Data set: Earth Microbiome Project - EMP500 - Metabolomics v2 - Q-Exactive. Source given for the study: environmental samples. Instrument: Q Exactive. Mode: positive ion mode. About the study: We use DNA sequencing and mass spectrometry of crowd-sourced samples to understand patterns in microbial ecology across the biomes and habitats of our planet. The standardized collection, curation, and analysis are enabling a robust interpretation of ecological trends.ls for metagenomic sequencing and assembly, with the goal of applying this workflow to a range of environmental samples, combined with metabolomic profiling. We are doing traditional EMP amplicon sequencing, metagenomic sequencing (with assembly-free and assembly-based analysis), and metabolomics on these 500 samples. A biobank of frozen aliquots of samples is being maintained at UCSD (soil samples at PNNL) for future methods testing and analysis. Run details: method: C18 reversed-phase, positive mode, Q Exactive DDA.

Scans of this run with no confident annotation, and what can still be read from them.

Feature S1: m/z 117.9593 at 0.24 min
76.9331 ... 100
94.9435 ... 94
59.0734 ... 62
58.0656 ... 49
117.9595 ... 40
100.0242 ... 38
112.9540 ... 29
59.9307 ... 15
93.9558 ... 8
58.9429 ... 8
Likely inorganic or metal-containing ion.

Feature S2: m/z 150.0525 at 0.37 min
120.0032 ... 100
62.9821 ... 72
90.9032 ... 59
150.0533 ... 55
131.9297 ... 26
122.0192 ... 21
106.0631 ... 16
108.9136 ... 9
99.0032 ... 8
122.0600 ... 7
Composition C6H9NNaO2+; not identified further. This ion alone may not settle the call.

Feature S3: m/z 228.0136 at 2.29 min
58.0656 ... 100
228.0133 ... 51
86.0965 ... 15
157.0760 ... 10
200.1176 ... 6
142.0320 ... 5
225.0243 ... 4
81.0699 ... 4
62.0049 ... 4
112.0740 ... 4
Formula: undetermined. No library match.
